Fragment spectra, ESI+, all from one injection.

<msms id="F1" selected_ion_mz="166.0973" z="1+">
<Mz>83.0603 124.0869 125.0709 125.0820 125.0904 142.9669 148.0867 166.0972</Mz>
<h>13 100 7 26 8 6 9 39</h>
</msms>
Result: Ion C8H12N3O+, likely [M+H]+ of C8H11N3O; structure open. Confidence 0.90. Elutes at 9.4 min.
Candidates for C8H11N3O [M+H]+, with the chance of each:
- N-(2,5-dimethylpyrimidin-4-yl)acetamide, CC(=O)Nc1nc(C)ncc1C (in silico), p=0.09
- CC(=O)Nc1cnc(C)nc1C (in silico), p=0.04
- CC(=O)Nc1nc(C)cnc1C (in silico), p=0.04
- none of these, p=0.83
Peaks:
- 83.0603 = C4H7N2+
- 124.0869 = C6H10N3+
- 125.0709 = C6H9N2O+
- 148.0867 = C8H10N3+
- 166.0972 = C8H12N3O+ precursor

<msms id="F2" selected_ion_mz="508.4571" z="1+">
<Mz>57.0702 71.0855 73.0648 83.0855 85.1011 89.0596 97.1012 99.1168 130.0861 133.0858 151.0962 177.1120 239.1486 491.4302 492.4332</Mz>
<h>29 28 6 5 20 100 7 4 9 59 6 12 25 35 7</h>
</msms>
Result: [M+NH4]+ of C28H58O6; a weak lead is 2-[2-[2-[2-(2-octadecoxyethoxy)ethoxy]ethoxy]ethoxy]ethanol, CCCCCCCCCCCCCCCCCCOCCOCCOCCOCCOCCO or something close to it. Class: Organooxygen compounds. Confidence 0.58. Elutes at 9.4 min.
Candidates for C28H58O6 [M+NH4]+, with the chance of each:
- 2-[2-[2-[2-(2-octadecoxyethoxy)ethoxy]ethoxy]ethoxy]ethanol, CCCCCCCCCCCCCCCCCCOCCOCCOCCOCCOCCO, p=0.58
- none of these, p=0.42
Peaks:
- 57.0702 = C4H9+
- 71.0855 = C5H11+
- 73.0648 = C4H9O+
- 83.0855 = C6H11+
- 85.1011 = C6H13+
- 97.1012 = C7H13+
- 99.1168 = C7H15+
- 151.0962 = C6H15O4+
- 239.1486 = C10H23O6+
- 491.4302 = C28H59O6+

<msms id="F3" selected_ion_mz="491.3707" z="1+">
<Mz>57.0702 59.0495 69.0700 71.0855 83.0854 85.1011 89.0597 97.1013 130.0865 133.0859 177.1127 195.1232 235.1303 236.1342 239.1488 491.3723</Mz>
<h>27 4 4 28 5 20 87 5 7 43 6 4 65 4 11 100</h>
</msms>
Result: Ion C28H52NaO5+, likely [M+Na]+ of C28H52O5; structure open. This scan alone may not settle the call. Confidence 0.92. Elutes at 9.4 min.
Peaks:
- 57.0702 = C4H9+
- 59.0495 = C3H7O+
- 69.0700 = C5H9+
- 71.0855 = C5H11+
- 83.0854 = C6H11+
- 85.1011 = C6H13+
- 97.1013 = C7H13+
- 195.1232 = C8H19O5+
- 235.1303 = C12H20NaO3+
- 491.3723 = C28H52NaO5+ precursor

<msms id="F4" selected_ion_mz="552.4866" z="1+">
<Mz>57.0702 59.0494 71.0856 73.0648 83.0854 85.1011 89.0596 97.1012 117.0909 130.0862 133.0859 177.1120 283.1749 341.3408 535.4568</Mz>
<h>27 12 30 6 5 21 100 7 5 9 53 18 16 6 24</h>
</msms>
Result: By mass alone: 133.0859 C6H13O3+, 130.0862 C6H12NO2+, 97.1012 C7H13+, 89.0596 C4H9O2+, 85.1011 C6H13+, 83.0854 C6H11+, 73.0648 C4H9O+, 71.0856 C5H11+, 59.0494 C3H7O+, 57.0702 C4H9+. Commonly read as 133.0859 (polyethylene glycol unit), 89.0596 (polyethylene glycol unit), though other structures fit. Elutes at 9.4 min.

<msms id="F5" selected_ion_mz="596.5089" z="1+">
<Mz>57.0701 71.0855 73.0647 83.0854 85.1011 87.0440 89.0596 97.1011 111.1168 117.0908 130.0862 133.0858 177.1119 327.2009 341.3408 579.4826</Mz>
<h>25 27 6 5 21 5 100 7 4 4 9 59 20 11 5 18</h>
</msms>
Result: [M+NH4]+ of C32H66O8; a weak lead is CCCCCCCCCCCCCCCCCCOCCOCCOCCOCCOCCOCCOCCO or something close to it. Confidence 0.51. Elutes at 9.4 min.
Candidates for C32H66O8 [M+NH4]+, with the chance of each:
- CCCCCCCCCCCCCCCCCCOCCOCCOCCOCCOCCOCCOCCO, p=0.51
- none of these, p=0.49
Peaks:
- 57.0701 = C4H9+
- 71.0855 = C5H11+
- 73.0647 = C4H9O+
- 83.0854 = C6H11+
- 85.1011 = C6H13+
- 87.0440 = C4H7O2+
- 97.1011 = C7H13+
- 111.1168 = C8H15+
- 117.0908 = C6H13O2+
- 327.2009 = C14H31O8+
- 579.4826 = C32H67O8+

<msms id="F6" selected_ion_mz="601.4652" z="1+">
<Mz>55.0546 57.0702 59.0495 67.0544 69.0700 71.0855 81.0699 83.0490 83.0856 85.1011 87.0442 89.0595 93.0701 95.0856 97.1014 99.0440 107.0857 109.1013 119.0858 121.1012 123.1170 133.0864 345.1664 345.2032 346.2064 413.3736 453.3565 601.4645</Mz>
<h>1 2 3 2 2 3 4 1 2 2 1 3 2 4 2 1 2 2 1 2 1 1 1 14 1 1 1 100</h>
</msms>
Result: Ion C32H66NaO8+, likely [M+Na]+ of C32H66O8; structure open. This ion alone may not settle the call. Confidence 0.91. Elutes at 9.4 min.
Peaks:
- 55.0546 = C4H7+
- 57.0702 = C4H9+
- 59.0495 = C3H7O+
- 67.0544 = C5H7+
- 69.0700 = C5H9+
- 71.0855 = C5H11+
- 81.0699 = C6H9+
- 83.0490 = C5H7O+
- 83.0856 = C6H11+
- 85.1011 = C6H13+
- 87.0442 = C4H7O2+
- 93.0701 = C7H9+
- 95.0856 = C7H11+
- 97.1014 = C7H13+
- 99.0440 = C5H7O2+
- 107.0857 = C8H11+
- 109.1013 = C8H13+
- 119.0858 = C9H11+
- 121.1012 = C9H13+
- 123.1170 = C9H15+
- 601.4645 = C32H66NaO8+ precursor

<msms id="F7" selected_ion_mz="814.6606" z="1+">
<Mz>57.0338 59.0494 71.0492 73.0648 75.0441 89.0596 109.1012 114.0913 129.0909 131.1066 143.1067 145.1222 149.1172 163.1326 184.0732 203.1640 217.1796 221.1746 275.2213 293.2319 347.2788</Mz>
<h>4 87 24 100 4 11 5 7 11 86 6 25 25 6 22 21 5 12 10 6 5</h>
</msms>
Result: Ion C43H92NO12+, likely [M+NH4]+ of C43H88O12; structure open. This scan alone may not settle the call. Confidence 0.72. Elutes at 9.5 min.
Peaks:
- 57.0338 = C3H5O+
- 59.0494 = C3H7O+
- 71.0492 = C4H7O+
- 73.0648 = C4H9O+
- 75.0441 = C3H7O2+
- 109.1012 = C8H13+
- 129.0909 = C7H13O2+
- 131.1066 = C7H15O2+
- 143.1067 = C8H15O2+
- 145.1222 = C8H17O2+
- 149.1172 = C7H17O3+
- 163.1326 = C8H19O3+
- 184.0732 = C9H12O4+•
- 203.1640 = C11H23O3+
- 217.1796 = C12H25O3+
- 221.1746 = C11H25O4+
- 275.2213 = C15H31O4+
- 293.2319 = C15H33O5+
- 347.2788 = C19H39O5+

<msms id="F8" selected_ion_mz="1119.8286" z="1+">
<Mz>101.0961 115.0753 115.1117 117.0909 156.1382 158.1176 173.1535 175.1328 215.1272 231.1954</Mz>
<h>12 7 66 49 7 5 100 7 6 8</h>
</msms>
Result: By mass alone: 173.1535 C10H21O2+, 156.1382 C9H18NO+, 117.0909 C6H13O2+, 115.1117 C7H15O+, 115.0753 C6H11O2+, 101.0961 C6H13O+. Elutes at 9.5 min.

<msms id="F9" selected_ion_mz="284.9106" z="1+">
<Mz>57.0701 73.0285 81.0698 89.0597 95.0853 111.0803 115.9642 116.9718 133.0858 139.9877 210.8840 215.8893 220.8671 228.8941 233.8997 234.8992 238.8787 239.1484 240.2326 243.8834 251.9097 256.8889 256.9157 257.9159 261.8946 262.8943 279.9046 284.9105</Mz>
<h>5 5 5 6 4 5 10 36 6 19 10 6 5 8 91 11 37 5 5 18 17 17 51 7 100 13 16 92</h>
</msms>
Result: Reads as inorganic or metal-containing ion. Confidence 0.80. Elutes at 9.4 min.

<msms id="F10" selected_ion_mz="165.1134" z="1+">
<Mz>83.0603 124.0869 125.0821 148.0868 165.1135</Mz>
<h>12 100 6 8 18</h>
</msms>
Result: Ion formula C8H13N4+; adduct and structure open. This scan alone may not settle the call. Confidence 0.97. Elutes at 9.5 min.
Peaks:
- 83.0603 = C4H7N2+
- 124.0869 = C6H10N3+
- 125.0821 = C5H9N4+
- 148.0868 = C8H10N3+
- 165.1135 = C8H13N4+ precursor

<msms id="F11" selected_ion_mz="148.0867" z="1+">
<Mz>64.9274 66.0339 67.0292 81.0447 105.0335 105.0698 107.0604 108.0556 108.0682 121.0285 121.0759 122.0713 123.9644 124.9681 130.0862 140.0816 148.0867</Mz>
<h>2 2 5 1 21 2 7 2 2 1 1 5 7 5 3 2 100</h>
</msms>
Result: Tentative composition C8H10N3+. Elutes at 9.5 min.

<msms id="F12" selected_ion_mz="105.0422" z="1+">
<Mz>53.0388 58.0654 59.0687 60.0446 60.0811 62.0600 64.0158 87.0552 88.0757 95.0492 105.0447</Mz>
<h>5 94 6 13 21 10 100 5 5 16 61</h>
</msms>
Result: By mass alone: 60.0446 C2H6NO+, 53.0388 C4H5+. Elutes at 9.5 min.

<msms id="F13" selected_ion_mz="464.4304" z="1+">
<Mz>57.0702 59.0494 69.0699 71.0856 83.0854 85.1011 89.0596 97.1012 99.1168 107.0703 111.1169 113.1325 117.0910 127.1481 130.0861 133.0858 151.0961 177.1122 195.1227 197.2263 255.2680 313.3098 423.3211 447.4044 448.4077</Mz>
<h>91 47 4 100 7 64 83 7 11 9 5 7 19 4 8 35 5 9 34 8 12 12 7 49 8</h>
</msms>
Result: [M+NH4]+ of C26H54O5; a weak lead is 2-[2-[2-(2-octadecoxyethoxy)ethoxy]ethoxy]ethanol, CCCCCCCCCCCCCCCCCCOCCOCCOCCOCCO or something close to it. Confidence 0.52. Elutes at 9.5 min.
Candidates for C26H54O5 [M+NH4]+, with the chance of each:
- 2-[2-[2-(2-octadecoxyethoxy)ethoxy]ethoxy]ethanol, CCCCCCCCCCCCCCCCCCOCCOCCOCCOCCO, p=0.42
- none of these, p=0.58
Peaks:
- 57.0702 = C4H9+
- 59.0494 = C3H7O+
- 69.0699 = C5H9+
- 71.0856 = C5H11+
- 83.0854 = C6H11+
- 85.1011 = C6H13+
- 97.1012 = C7H13+
- 99.1168 = C7H15+
- 107.0703 = C4H11O3+
- 111.1169 = C8H15+
- 113.1325 = C8H17+
- 117.0910 = C6H13O2+
- 127.1481 = C9H19+
- 151.0961 = C6H15O4+
- 195.1227 = C8H19O5+
- 197.2263 = C14H29+
- 255.2680 = C17H35O+
- 447.4044 = C26H55O5+

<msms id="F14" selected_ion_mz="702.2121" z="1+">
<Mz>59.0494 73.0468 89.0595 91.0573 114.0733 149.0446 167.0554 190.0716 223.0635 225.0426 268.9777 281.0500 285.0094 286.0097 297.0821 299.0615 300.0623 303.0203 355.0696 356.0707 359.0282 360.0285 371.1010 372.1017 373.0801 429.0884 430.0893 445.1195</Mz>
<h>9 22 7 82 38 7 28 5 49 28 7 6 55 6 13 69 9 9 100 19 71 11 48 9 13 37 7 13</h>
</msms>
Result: Reads as siloxane background ion. Confidence 0.95. Elutes at 9.5 min.

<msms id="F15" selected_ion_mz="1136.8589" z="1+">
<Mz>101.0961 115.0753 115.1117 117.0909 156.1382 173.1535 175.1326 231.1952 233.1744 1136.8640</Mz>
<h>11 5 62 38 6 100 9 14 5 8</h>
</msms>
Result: By mass alone: 173.1535 C10H21O2+, 156.1382 C9H18NO+, 117.0909 C6H13O2+, 115.1117 C7H15O+, 115.0753 C6H11O2+, 101.0961 C6H13O+. Elutes at 9.5 min.

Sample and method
Source given for the study: built environment
Acquired on: Q Exactive
Preparation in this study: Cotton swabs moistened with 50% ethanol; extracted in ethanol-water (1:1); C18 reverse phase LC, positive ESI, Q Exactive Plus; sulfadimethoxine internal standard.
Run details: material: metal surface swab; setting: teaching building; extract: 50% ethanol; surface location: MensRestroom_DoorHandle; method: C18 positive ESI Q Exactive Plus
Data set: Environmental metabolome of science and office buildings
Keywords: built environment
Repository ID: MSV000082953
